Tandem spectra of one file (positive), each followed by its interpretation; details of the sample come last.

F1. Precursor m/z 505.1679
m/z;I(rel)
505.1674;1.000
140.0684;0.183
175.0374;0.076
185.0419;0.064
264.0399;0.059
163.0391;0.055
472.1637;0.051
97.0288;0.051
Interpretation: C23H30NaO11+; most likely C23H30O11 as [M+Na]+. No structure assigned. This ion alone may not settle the call. Observed at 0.7 min.
Annotated peaks: 505.1674: C23H30NaO11+ precursor | 185.0419: C6H10NaO5+ | 175.0374: C8H8NaO3+ | 163.0391: C9H7O3+ | 97.0288: C5H5O2+

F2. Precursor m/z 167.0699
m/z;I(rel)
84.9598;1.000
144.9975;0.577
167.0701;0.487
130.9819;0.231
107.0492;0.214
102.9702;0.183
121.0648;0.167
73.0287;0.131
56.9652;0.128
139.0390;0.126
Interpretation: C9H11O3+; most likely C9H10O3 as [M+H]+. No structure assigned. Much of the strong signal is not assigned to this ion. Observed at 0.4 min.

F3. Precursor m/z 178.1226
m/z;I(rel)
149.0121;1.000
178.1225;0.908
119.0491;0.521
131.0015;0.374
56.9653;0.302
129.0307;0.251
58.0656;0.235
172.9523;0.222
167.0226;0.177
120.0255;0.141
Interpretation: C11H16NO+; most likely C11H15NO as [M+H]+. No structure assigned. Much of the strong signal is not assigned to this ion. Observed at 0.3 min.

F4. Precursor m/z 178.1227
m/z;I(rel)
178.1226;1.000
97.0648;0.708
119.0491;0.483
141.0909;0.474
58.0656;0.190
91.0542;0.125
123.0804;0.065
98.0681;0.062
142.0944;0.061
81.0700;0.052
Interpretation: [M]+ of C11H16NO; best candidate, uncertain: trimethyl(phenacyl)azanium, C[N+](C)(C)CC(=O)c1ccccc1. Observed at 0.7 min.
Annotated peaks: 178.1226: C11H16NO+ precursor | 123.0804: C8H11O+ (loss of C3H5N) | 119.0491: C8H7O+ (loss of C3H9N) | 97.0648: C6H9O+ (loss of C5H7N) | 91.0542: C7H7+ (loss of C4H9NO) | 81.0700: C6H9+ (loss of C5H7NO) | 58.0656: C3H8N+
Chance of each structure for C11H16NO [M]+: trimethyl(phenacyl)azanium, C[N+](C)(C)CC(=O)c1ccccc1 (0.69) | not listed (0.31)

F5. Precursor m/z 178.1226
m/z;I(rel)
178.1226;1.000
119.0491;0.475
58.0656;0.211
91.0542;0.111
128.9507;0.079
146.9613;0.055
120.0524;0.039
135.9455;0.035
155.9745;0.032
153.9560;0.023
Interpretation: Tentatively trimethyl(phenacyl)azanium, C[N+](C)(C)CC(=O)c1ccccc1 or a related isomer (C11H16NO, [M]+). Observed at 0.1 min.
Annotated peaks: 178.1226: C11H16NO+ precursor | 119.0491: C8H7O+ (loss of C3H9N) | 91.0542: C7H7+ (loss of C4H9NO) | 58.0656: C3H8N+
Chance of each structure for C11H16NO [M]+: trimethyl(phenacyl)azanium, C[N+](C)(C)CC(=O)c1ccccc1 (0.44) | not listed (0.56)

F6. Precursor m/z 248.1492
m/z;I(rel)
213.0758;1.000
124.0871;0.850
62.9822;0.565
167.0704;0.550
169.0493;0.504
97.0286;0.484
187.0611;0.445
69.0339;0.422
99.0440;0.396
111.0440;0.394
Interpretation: Composition C11H22NO5+; not identified further. This ion alone may not settle the call. Observed at 0.7 min.
Annotated peaks: 167.0704: C9H11O3+ (loss of C2H11NO2) | 111.0440: C6H7O2+ | 99.0440: C5H7O2+ | 97.0286: C5H5O2+ | 69.0339: C4H5O+

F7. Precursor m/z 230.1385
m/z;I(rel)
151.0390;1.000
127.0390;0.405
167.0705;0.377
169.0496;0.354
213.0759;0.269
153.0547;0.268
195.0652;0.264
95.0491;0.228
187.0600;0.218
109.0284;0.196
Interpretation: C11H20NO4+; most likely C11H16O4 as [M+NH4]+. No structure assigned. Observed at 0.7 min.
Annotated peaks: 167.0705: C9H11O3+ (loss of C2H9NO) | 153.0547: C8H9O3+ (loss of C3H11NO) | 127.0390: C6H7O3+ | 109.0284: C6H5O2+ | 95.0491: C6H7O+

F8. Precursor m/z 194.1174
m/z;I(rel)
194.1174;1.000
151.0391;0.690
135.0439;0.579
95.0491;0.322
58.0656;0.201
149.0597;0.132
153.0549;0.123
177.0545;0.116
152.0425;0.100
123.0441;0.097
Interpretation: Composition C11H16NO2+; not identified further. Observed at 0.7 min.
Annotated peaks: 194.1174: C11H16NO2+ precursor | 149.0597: C9H9O2+ (loss of C2H7N) | 135.0439: C8H7O2+ (loss of C3H9N) | 123.0441: C7H7O2+ (loss of C4H9N) | 95.0491: C6H7O+ (loss of C5H9NO) | 58.0656: C3H8N+
Chance of each structure for C11H15NO2 [M+H]+: 2-(3-aminopropyl)-2,3-dihydro-1-benzofuran-5-ol, NCCCC1Cc2cc(O)ccc2O1 (0.04) | 2-(3-aminopropyl)-2,3-dihydro-1-benzofuran-4-ol, NCCCC1Cc2c(O)cccc2O1 (0.04) | 2-(3-aminopropyl)-2,3-dihydro-1-benzofuran-7-ol, NCCCC1Cc2cccc(O)c2O1 (0.03) | not listed (0.89)

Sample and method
Species: Mus musculus
Mass spectrometer: Q Exactive
Preparation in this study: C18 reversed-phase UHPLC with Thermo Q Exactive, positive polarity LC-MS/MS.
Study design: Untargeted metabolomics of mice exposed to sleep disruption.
Strain: C57BL/6N
Method: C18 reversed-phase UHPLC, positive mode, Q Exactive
Treatment: sleep disruption (group not specified)
Title: ONR MouseStudy
Accession: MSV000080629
